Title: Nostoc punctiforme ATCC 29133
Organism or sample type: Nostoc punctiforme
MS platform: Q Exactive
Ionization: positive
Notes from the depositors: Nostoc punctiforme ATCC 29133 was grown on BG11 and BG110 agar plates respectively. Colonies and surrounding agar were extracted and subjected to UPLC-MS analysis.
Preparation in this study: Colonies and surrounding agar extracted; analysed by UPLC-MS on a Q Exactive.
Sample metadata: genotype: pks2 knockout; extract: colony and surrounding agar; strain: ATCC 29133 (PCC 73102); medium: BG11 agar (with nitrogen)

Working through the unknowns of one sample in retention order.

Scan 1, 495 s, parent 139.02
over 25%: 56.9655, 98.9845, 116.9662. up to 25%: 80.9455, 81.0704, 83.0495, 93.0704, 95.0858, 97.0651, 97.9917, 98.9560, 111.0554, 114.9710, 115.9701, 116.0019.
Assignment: Unassigned.

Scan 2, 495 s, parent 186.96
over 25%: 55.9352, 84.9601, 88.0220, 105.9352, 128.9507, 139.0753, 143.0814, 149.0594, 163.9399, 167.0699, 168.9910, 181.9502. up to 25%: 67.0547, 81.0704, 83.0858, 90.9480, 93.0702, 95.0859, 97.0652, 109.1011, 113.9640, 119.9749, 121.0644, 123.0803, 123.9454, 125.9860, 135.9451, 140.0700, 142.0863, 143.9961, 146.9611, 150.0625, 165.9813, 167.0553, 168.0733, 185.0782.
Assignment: Likely inorganic or metal-containing ion.

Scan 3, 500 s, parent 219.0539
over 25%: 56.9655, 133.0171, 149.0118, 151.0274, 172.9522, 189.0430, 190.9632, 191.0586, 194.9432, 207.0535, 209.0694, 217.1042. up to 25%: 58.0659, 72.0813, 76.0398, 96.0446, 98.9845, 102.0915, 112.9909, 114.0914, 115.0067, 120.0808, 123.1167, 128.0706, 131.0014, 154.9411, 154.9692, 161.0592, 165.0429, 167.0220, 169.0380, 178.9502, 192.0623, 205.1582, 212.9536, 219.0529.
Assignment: Likely calcium adduct ion: CaC8H14NO2Na+.

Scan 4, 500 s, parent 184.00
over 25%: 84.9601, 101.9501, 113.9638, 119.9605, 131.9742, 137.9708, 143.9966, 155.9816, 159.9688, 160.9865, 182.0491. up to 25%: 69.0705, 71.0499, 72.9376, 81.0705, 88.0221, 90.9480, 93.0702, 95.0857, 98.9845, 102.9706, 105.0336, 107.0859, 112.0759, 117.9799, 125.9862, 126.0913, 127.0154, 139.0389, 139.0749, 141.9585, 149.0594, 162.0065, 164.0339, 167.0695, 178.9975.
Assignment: Likely inorganic or metal-containing ion.

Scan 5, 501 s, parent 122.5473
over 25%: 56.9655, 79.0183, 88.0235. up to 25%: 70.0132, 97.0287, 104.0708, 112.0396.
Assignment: No annotation.

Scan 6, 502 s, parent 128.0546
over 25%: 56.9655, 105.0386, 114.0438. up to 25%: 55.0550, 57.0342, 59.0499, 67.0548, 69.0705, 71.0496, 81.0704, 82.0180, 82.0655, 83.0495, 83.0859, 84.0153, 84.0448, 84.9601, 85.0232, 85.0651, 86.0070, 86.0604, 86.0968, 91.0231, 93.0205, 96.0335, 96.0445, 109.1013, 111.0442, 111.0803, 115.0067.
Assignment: Small ions: 82.0655 C5H8N+, 81.0704 C6H9+, 69.0705 C5H9+.

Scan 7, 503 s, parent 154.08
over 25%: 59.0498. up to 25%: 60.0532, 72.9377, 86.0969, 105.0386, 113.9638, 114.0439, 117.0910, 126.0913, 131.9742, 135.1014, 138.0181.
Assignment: Unknown.

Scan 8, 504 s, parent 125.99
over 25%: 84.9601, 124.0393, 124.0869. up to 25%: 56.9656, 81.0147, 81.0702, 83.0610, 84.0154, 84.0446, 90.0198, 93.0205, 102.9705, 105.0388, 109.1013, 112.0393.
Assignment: No annotation.

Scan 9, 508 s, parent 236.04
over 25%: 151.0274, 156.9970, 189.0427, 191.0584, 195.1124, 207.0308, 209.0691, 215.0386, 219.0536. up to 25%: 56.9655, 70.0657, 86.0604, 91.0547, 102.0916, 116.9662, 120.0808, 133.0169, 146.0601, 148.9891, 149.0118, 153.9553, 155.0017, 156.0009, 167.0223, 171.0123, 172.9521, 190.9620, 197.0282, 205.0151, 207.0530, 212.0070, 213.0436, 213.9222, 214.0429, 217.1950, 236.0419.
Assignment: Small ions: 91.0547 C7H7+.

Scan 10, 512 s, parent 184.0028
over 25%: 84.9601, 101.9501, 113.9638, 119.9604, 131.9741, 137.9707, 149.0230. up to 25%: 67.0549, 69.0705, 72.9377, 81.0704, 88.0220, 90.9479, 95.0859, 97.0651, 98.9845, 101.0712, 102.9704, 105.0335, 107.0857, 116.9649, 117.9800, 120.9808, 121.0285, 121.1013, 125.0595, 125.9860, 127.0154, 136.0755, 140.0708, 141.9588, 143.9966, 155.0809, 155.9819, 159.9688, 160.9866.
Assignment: Likely inorganic or metal-containing ion.

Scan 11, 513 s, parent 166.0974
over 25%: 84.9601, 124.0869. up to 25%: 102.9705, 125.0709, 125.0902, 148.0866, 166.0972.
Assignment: Small ions: 125.0709 C6H9N2O+, 124.0869 C6H10N3+.

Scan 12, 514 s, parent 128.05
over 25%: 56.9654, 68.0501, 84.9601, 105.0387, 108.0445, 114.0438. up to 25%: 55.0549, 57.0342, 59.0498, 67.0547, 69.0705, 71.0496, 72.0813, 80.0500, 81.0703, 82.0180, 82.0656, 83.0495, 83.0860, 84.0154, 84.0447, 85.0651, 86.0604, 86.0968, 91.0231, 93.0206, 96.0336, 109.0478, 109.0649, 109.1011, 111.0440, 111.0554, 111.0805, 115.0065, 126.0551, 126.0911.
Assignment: Small ions: 108.0445 C6H6NO+.

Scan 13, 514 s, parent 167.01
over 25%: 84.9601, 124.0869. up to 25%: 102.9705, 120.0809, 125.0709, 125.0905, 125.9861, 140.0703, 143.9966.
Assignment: Likely calcium adduct ion: CaC5H7N2O2+.

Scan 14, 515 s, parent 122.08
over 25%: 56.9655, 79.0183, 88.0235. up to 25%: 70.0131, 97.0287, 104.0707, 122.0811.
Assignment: Small ions: 104.0707 C4H10NO2+.

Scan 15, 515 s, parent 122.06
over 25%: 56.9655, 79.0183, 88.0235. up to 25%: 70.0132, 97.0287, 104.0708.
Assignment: Small ions: 79.0183 C5H3O+.

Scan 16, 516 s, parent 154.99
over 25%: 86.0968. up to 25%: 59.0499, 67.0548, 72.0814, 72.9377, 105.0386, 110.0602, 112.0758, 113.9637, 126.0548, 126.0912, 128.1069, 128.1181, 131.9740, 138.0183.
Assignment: Likely iron adduct ion: FeC4H7N2O+. A better scan would help confirm this.
